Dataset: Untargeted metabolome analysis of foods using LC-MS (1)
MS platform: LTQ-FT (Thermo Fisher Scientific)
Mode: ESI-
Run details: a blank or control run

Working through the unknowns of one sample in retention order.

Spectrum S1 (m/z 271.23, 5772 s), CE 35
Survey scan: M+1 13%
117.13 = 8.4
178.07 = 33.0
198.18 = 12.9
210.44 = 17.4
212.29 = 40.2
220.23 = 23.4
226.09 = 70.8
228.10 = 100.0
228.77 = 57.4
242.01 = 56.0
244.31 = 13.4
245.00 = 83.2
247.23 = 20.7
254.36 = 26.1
Tentative composition C16H31O3-. The call may need more than this one scan.

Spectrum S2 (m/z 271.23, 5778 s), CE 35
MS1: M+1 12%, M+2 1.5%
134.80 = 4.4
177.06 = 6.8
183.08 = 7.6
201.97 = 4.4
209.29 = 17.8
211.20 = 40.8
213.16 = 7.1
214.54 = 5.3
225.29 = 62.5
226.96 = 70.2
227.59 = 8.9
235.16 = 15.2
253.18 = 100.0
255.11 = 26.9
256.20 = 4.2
Tentative composition C16H31O3-. The call may need more than this one scan.

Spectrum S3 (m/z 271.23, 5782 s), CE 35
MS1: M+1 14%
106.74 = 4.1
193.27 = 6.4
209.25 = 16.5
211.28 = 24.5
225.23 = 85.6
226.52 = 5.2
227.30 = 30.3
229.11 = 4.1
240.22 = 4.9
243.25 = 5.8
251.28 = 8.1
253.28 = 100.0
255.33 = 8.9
Tentative composition C16H31O3-. The call may need more than this one scan.

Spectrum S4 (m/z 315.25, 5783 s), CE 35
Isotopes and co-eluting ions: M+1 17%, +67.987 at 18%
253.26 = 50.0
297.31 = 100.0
Tentative composition C18H35O4-. The call may need more than this one scan.

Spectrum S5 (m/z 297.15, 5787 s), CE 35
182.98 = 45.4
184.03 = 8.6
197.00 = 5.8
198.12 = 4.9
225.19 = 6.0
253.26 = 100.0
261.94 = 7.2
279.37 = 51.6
Tentative composition C16H25O3S-. The call may need more than this one scan. The spectrum may be mixed.

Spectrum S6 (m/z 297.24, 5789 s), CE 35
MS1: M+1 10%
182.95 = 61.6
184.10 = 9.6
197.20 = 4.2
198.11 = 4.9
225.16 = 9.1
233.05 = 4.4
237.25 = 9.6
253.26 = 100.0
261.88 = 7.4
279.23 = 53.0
Tentative composition C18H33O3-. The call may need more than this one scan.

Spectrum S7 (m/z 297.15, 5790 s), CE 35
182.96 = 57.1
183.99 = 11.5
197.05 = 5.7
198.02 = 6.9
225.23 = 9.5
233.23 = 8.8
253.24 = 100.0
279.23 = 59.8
Tentative composition C16H25O3S-. The call may need more than this one scan. The spectrum may be mixed.

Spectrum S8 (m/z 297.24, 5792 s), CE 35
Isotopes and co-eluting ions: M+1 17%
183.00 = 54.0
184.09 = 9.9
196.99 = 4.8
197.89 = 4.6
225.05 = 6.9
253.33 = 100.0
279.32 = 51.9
Tentative composition C18H33O3-. The call may need more than this one scan.

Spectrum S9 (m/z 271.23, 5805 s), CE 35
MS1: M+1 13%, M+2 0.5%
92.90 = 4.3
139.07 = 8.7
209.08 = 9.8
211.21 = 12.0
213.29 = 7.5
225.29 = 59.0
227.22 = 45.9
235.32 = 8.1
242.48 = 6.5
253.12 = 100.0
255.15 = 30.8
Tentative composition C16H31O3-. The call may need more than this one scan.

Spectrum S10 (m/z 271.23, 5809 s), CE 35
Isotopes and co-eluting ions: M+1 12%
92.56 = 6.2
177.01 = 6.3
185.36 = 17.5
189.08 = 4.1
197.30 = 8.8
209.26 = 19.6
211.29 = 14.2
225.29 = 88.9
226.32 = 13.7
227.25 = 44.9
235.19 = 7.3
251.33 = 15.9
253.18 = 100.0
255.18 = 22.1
Tentative composition C16H31O3-. The call may need more than this one scan.

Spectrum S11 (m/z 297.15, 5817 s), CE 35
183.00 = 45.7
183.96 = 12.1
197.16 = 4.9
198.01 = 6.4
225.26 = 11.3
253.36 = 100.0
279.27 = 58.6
Tentative composition C16H25O3S-. The call may need more than this one scan. The spectrum may be mixed.

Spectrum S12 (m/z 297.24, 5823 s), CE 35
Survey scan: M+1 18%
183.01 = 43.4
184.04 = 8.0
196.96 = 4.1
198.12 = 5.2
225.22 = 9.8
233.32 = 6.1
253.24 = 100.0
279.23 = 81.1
Tentative composition C18H33O3-. The call may need more than this one scan.

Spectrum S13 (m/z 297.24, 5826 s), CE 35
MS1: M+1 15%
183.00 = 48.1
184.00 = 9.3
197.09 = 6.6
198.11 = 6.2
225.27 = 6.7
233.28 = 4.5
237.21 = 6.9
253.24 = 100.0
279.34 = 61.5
Tentative composition C18H33O3-. The call may need more than this one scan.

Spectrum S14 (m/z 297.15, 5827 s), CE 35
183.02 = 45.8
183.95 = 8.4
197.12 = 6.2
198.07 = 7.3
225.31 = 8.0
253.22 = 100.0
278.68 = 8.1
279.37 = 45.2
Tentative composition C16H25O3S-. The call may need more than this one scan. The spectrum may be mixed.

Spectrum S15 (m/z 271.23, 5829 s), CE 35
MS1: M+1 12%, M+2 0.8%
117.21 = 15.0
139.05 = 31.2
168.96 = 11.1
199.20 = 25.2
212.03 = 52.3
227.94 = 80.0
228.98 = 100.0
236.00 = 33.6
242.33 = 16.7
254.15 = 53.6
Tentative composition C16H31O3-. The call may need more than this one scan.

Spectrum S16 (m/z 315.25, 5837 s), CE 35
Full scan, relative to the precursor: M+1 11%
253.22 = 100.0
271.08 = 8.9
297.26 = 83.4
Tentative composition C18H35O4-. The call may need more than this one scan.
Chance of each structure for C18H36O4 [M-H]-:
  10,18-dihydroxyoctadecanoic acid, O=C(O)CCCCCCCCC(O)CCCCCCCCO, p=0.07
  9,18-dihydroxyoctadecanoic acid, O=C(O)CCCCCCCC(O)CCCCCCCCCO, p=0.07
  10,12-dihydroxyoctadecanoic acid, CCCCCCC(O)CC(O)CCCCCCCCC(=O)O, p=0.05
  9,12-dihydroxy stearic acid, CCCCCCC(O)CCC(O)CCCCCCCC(=O)O, p=0.03
  none of these, p=0.78

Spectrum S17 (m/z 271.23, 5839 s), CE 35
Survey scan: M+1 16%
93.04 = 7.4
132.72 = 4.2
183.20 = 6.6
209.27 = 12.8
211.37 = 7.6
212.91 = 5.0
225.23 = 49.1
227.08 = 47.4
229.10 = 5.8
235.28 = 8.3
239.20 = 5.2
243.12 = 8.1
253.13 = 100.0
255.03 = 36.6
Tentative composition C16H31O3-. The call may need more than this one scan.

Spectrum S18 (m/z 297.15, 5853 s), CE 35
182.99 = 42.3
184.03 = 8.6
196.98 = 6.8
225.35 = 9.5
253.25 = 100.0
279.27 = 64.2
Tentative composition C16H25O3S-. The call may need more than this one scan. The spectrum may be mixed.

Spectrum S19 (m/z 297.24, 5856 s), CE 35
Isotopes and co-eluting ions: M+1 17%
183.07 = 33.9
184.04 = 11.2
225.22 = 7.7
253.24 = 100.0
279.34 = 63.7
Tentative composition C18H33O3-. The call may need more than this one scan.

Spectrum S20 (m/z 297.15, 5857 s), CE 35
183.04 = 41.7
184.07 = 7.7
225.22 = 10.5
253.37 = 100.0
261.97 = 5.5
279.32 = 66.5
Tentative composition C16H25O3S-. The call may need more than this one scan. The spectrum may be mixed.

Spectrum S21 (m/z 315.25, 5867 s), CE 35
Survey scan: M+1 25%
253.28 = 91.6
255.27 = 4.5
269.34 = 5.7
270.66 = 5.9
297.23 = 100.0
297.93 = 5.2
Tentative composition C18H35O4-. The call may need more than this one scan.

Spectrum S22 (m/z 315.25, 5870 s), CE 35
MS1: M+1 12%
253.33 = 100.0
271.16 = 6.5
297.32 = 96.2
Tentative composition C18H35O4-. The call may need more than this one scan.
